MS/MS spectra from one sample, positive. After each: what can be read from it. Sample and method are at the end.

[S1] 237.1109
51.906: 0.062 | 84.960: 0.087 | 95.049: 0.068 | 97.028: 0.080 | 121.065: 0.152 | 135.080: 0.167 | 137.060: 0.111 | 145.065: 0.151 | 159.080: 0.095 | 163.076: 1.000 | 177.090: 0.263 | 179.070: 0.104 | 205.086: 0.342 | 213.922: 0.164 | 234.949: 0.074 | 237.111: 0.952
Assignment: Neutral losses: CH4O to 205.086, C2H4O2 to 177.090. Fragments with one fitting formula: 137.060 C8H9O2+, 135.080 C9H11O+, 121.065 C8H9O+, 97.028 C5H5O2+, 95.049 C6H7O+. Candidate ion formulas, none certain: C13H17O4+, score 0.40. RT = 3.3 min

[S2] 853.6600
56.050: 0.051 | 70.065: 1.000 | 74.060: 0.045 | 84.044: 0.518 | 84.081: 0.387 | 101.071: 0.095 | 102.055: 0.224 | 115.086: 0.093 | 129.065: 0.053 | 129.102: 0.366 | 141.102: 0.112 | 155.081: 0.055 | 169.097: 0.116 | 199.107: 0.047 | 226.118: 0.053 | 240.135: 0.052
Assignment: Fragments with one fitting formula: 169.097 C8H13N2O2+, 155.081 C7H11N2O2+, 141.102 C7H13N2O+, 129.102 C6H13N2O+, 129.065 C5H9N2O2+, 115.086 C5H11N2O+, 102.055 C4H8NO2+, 101.071 C4H9N2O+, 84.081 C5H10N+, 84.044 C4H6NO+, 70.065 C4H8N+, 56.050 C3H6N+. Possible markers: 84.081 (lysine or pipecolate immonium), 84.044 (glutamate or glutamine fragment), 70.065 (proline immonium). RT = 3.1 min

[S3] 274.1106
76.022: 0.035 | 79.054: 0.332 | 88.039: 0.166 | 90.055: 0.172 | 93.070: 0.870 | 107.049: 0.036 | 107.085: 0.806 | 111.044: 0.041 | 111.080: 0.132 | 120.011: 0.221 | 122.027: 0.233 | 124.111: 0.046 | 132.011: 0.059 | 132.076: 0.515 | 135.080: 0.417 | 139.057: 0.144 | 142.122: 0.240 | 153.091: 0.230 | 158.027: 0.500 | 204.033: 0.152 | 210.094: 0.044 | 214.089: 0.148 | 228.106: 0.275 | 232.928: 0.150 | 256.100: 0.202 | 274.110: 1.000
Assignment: Neutral losses: H2O to 256.100, CH2O2 to 228.106, C2H4O2 to 214.089. Fragments with one fitting formula: 153.091 C9H13O2+, 142.122 C8H16NO+, 135.080 C9H11O+, 124.111 C8H14N+, 111.080 C7H11O+, 107.085 C8H11+, 93.070 C7H9+, 90.055 C3H8NO2+, 88.039 C3H6NO2+, 79.054 C6H7+. RT = 2.6 min

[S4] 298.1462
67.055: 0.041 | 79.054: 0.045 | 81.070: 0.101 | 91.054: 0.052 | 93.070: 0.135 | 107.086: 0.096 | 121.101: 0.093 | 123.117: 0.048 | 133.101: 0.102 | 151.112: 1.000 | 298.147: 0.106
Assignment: Best ion formula, uncertain: C15H24NO3S+. (p = 0.70). RT = 3.8 min.
Assigned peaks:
- 298.147 = precursor
- 151.112 = C10H15O+
- 133.101 = C10H13+
- 123.117 = C9H15+
- 121.101 = C9H13+
- 107.086 = C8H11+
- 93.070 = C7H9+
- 91.054 = C7H7+
- 81.070 = C6H9+
- 79.054 = C6H7+
- 67.055 = C5H7+

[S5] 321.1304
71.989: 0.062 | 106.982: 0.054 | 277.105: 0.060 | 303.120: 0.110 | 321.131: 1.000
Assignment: Likely formula C15H22O6 ([M+Na]+, ion C15H22NaO6+). (p = 0.73). RT = 2.8 min.
Assigned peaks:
- 321.131 = precursor
- 303.120 = C15H20NaO5+ (loss of H2O)
- 277.105 = C13H18NaO5+ (loss of C2H4O)

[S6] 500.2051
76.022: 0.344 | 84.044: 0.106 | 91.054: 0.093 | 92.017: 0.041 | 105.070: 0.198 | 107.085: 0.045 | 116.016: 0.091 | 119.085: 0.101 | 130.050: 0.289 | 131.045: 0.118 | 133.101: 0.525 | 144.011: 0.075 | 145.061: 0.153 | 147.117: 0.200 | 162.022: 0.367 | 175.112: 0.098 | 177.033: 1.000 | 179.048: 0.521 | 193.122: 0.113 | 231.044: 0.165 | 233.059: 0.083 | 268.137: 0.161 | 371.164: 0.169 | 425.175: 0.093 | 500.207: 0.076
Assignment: Best ion formula, uncertain: C22H34N3O8S+. (p = 0.56). RT = 3.8 min.
Chance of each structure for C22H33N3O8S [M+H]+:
- CCCC=CC=CC=CC(CC(=O)O)SCC(NC(=O)CCC(N)C(=O)O)C(=O)NCC(=O)O (in silico), p=0.11
- other, p=0.89
Assigned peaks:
- 500.207 = precursor
- 371.164 = C17H27N2O5S+
- 268.137 = C14H22NO2S+
- 193.122 = C12H17O2+
- 175.112 = C12H15O+
- 162.022 = C5H8NO3S+
- 147.117 = C11H15+
- 145.061 = C5H9N2O3+
- 144.011 = C5H6NO2S+
- 133.101 = C10H13+
- 131.045 = C4H7N2O3+
- 130.050 = C5H8NO3+
- 119.085 = C9H11+
- 116.016 = C4H6NOS+
- 107.085 = C8H11+
- 105.070 = C8H9+
- 92.017 = C2H6NOS+
- 91.054 = C7H7+
- 84.044 = C4H6NO+
- 76.022 = C2H6NS+

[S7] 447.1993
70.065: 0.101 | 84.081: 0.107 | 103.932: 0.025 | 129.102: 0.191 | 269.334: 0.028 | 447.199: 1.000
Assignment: Fragments with one fitting formula: 129.102 C6H13N2O+, 84.081 C5H10N+, 70.065 C4H8N+. Possible markers: 84.081 (lysine or pipecolate immonium), 70.065 (proline immonium). RT = 2.6 min

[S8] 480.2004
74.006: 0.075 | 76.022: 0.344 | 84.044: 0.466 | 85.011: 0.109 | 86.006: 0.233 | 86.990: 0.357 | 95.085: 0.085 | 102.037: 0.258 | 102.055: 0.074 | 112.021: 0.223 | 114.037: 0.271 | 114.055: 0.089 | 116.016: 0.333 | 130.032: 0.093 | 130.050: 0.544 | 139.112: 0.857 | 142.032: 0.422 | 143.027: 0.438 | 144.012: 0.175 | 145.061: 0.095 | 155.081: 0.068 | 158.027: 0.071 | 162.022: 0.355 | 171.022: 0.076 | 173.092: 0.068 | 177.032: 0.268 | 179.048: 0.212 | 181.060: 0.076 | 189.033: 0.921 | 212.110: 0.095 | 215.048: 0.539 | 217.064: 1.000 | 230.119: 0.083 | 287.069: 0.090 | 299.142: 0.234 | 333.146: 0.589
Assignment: Likely formula C19H33N3O9S ([M+H]+, ion C19H34N3O9S+). Class: Carboxylic acids and derivatives. (p = 0.82). RT = 3.2 min.
Assigned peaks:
- 299.142 = C14H23N2O3S+
- 287.069 = C11H15N2O5S+
- 215.048 = C8H11N2O3S+
- 212.110 = C11H18NOS+
- 181.060 = C8H9N2O3+
- 173.092 = C7H13N2O3+
- 162.022 = C5H8NO3S+
- 158.027 = C6H8NO2S+
- 155.081 = C7H11N2O2+
- 145.061 = C5H9N2O3+
- 144.012 = C5H6NO2S+
- 143.027 = C5H7N2OS+
- 142.032 = C6H8NOS+
- 139.112 = C9H15O+
- 130.050 = C5H8NO3+
- 130.032 = C5H8NOS+
- 116.016 = C4H6NOS+
- 114.055 = C5H8NO2+
- 114.037 = C5H8NS+
- 112.021 = C5H6NS+
- 102.055 = C4H8NO2+
- 102.037 = C4H8NS+
- 95.085 = C7H11+
- 86.990 = C3H3OS+
- 86.006 = C3H4NS+
- 85.011 = C4H5S+
- 84.044 = C4H6NO+
- 76.022 = C2H6NS+
- 74.006 = C2H4NS+

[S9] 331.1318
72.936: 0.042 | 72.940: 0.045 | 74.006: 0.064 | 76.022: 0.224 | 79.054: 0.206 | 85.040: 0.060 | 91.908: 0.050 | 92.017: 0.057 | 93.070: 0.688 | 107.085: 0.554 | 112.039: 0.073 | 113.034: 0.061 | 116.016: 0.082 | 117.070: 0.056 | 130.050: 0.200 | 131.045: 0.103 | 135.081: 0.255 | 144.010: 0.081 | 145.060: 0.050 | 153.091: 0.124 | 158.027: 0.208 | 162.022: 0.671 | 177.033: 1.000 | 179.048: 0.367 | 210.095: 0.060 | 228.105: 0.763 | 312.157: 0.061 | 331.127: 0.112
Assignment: Best ion formula, uncertain: C14H23N2O5S+. Class: Carboxylic acids and derivatives. (p = 0.67). RT = 2.7 min.
Assigned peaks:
- 228.105 = C11H18NO2S+
- 210.095 = C11H16NOS+
- 162.022 = C5H8NO3S+
- 158.027 = C6H8NO2S+
- 153.091 = C9H13O2+
- 145.060 = C5H9N2O3+
- 135.081 = C9H11O+
- 131.045 = C4H7N2O3+
- 130.050 = C5H8NO3+
- 117.070 = C9H9+
- 116.016 = C4H6NOS+
- 113.034 = C4H5N2O2+
- 112.039 = C5H6NO2+
- 107.085 = C8H11+
- 93.070 = C7H9+
- 92.017 = C2H6NOS+
- 85.040 = C3H5N2O+
- 79.054 = C6H7+
- 76.022 = C2H6NS+
- 74.006 = C2H4NS+

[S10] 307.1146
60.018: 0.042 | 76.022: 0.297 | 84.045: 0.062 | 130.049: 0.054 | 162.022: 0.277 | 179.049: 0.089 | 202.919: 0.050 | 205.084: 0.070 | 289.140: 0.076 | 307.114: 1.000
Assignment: Fragments with one fitting formula: 130.049 C5H8NO3+, 84.045 C4H6NO+. Possible markers: 84.045 (glutamate or glutamine fragment). RT = 3.3 min

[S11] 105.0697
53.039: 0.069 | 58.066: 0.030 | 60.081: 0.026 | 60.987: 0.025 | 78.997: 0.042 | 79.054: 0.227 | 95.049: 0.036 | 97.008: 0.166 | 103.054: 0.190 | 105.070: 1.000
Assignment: Ion formula C8H9+; adduct and structure open. RT = 3.7 min

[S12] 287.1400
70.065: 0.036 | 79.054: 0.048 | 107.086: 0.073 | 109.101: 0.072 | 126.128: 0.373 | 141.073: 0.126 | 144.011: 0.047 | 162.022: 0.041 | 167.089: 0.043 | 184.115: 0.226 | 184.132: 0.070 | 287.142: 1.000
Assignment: Fragments with one fitting formula: 109.101 C8H13+, 107.086 C8H11+, 79.054 C6H7+, 70.065 C4H8N+. RT = 3.1 min

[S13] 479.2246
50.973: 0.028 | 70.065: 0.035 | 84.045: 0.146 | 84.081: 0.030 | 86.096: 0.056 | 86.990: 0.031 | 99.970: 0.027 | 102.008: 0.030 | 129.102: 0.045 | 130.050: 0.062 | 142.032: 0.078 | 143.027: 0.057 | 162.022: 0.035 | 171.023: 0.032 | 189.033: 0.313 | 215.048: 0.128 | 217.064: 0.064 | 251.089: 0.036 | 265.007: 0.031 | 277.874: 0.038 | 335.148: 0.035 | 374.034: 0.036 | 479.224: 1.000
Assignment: Fragments with one fitting formula: 130.050 C5H8NO3+, 129.102 C6H13N2O+, 86.096 C5H12N+, 84.081 C5H10N+, 84.045 C4H6NO+, 70.065 C4H8N+. Possible markers: 86.096 (leucine or isoleucine immonium), 84.045 (glutamate or glutamine fragment). RT = 3.2 min

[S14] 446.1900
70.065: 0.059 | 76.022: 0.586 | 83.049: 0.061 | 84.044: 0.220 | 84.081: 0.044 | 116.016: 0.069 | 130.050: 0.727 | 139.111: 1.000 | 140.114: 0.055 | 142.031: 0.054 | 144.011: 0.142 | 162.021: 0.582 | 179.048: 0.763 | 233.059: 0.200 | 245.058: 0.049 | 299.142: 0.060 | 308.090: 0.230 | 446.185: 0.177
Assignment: Likely formula C18H34NO8P ([M+Na]+, ion C18H34NNaO8P+). This ion alone may not settle the call. (p = 0.73). RT = 2.8 min.
Assigned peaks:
- 179.048 = C13H7O+
- 139.111 = C9H15O+
- 130.050 = C5H8NO3+
- 84.081 = C5H10N+
- 84.044 = C4H6NO+
- 83.049 = C5H7O+
- 70.065 = C4H8N+

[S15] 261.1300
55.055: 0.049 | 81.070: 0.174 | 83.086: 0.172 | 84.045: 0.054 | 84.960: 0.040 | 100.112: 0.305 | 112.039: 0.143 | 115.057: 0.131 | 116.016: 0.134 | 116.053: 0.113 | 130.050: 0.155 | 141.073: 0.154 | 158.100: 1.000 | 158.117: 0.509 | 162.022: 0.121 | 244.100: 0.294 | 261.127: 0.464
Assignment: Fragments with one fitting formula: 100.112 C6H14N+, 83.086 C6H11+, 81.070 C6H9+. RT = 3.2 min

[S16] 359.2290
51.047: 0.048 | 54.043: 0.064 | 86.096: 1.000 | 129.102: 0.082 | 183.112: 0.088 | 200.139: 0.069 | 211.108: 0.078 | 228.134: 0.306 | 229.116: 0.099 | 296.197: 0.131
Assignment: Tentatively Leu-Asn-Ile, CCC(C)C(NC(=O)C(CC(N)=O)NC(=O)C(N)CC(C)C)C(=O)O or a related isomer (C16H30N4O5, [M+H]+). (p = 0.51). RT = 2.7 min.
Chance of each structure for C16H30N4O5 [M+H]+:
- Leu-Asn-Ile, CCC(C)C(NC(=O)C(CC(N)=O)NC(=O)C(N)CC(C)C)C(=O)O, p=0.17
- Ile-Asn-Ile, CCC(C)C(N)C(=O)NC(CC(N)=O)C(=O)NC(C(=O)O)C(C)CC, p=0.12
- Ile-Asn-Leu, CCC(C)C(N)C(=O)NC(CC(N)=O)C(=O)NC(CC(C)C)C(=O)O, p=0.07
- Leu-Asn-Leu, CC(C)CC(N)C(=O)NC(CC(N)=O)C(=O)NC(CC(C)C)C(=O)O, p=0.06
- other, p=0.58
Assigned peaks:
- 296.197 = C15H26N3O3+ (loss of CH5NO2)
- 228.134 = C10H18N3O3+
- 211.108 = C10H15N2O3+
- 200.139 = C9H18N3O2+
- 129.102 = C6H13N2O+
- 86.096 = C5H12N+

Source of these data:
Species: Mus musculus
Mass spectrometer: Q Exactive
Preparation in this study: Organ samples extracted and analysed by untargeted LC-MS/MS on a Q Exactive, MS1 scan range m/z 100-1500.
This injection: sex: female
Dataset: ABX 3D Mouse Plates 22-28
Repository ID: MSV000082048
